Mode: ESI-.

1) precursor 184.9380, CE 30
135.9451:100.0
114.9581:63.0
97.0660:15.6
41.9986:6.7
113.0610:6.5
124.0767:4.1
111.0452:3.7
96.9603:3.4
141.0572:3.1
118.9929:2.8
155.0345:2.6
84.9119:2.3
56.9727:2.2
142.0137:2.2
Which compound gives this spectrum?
Unknown. The spectrum may be mixed. Observed at 10.0 min.

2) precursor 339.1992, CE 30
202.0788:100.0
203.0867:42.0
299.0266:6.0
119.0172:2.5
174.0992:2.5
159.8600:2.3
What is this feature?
Tentative formulas, best first: C20H24FN4-, score 0.14. Observed at 10.0 min.

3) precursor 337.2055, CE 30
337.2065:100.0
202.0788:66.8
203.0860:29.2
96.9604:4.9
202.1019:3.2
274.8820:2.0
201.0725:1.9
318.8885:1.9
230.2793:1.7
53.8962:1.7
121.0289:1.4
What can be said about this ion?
Probably not a sample metabolite as such: calcium adduct ion, CaC18H33O3-. (p = 0.63). Observed at 10.0 min.

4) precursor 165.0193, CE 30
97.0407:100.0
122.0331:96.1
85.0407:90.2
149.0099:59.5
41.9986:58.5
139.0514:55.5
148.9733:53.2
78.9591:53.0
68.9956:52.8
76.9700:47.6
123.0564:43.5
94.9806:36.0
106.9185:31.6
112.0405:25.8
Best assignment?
Ion C8H5O4-, likely [M-H]- of C8H6O4; structure open. Some main peaks are unassigned, so the spectrum may be mixed. Observed at 10.0 min.

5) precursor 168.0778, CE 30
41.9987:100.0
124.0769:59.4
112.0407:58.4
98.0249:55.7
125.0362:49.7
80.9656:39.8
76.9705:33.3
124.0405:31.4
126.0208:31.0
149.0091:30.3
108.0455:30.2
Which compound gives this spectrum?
Ion C7H10N3O2-, likely [M-H]- of C7H11N3O2; structure open. (p = 0.86) The spectrum may be mixed. Observed at 10.0 min.
Peak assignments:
- 125.0362 C5H5N2O2- (loss of C2H5N)
- 124.0405 C6H6NO2- (loss of CH4N2)
- 112.0407 C5H6NO2- (loss of C2H4N2)
- 108.0455 C6H6NO- (loss of CH4N2O)
- 98.0249 C4H4NO2- (loss of C3H6N2)
- 41.9987 CNO-

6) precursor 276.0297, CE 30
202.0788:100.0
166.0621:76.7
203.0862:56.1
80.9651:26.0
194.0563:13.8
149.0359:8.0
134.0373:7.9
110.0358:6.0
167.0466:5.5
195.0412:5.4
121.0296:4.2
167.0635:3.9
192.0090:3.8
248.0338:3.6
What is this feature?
Tentative composition C8H10N3O6S-. Some main peaks are unassigned, so the spectrum may be mixed. Observed at 10.0 min.

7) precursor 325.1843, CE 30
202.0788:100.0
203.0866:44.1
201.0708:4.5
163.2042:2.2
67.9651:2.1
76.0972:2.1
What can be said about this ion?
Tentative formulas, best first: C19H22FN4-, score 0.88. If right, neutral C19H23FN4, [M-H]-. Observed at 10.0 min.

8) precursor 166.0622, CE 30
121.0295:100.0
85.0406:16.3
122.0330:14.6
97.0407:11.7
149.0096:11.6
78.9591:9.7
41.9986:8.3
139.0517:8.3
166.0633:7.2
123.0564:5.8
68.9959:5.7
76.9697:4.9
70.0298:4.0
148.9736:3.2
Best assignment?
Ion formula C7H8N3O2-; adduct and structure open. Observed at 10.0 min.

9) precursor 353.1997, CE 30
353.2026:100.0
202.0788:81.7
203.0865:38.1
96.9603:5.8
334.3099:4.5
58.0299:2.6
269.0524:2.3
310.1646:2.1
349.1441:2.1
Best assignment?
Probably not a sample metabolite as such: copper adduct ion, CuC16H36NO3-. (p = 0.57). Observed at 10.0 min.

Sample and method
Instrument: Thermo Orbitrap Exploris 120
Study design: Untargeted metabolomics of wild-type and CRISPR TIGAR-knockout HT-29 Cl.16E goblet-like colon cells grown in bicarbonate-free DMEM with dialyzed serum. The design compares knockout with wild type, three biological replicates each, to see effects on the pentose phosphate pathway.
Preparation in this study: Cells scraped in cold 80% methanol, sonicated, dried under nitrogen, reconstituted; HILIC (BEH Amide) negative-mode Orbitrap Exploris 120, m/z 70-1050, MS2 HCD; pooled QC injected every 10 runs.
This injection: run type: pooled QC; chromatography: HILIC; ACQUITY UPLC BEH Amide (150 x 2.1 mm, 1.7 μm); material: Tumor cells
Title: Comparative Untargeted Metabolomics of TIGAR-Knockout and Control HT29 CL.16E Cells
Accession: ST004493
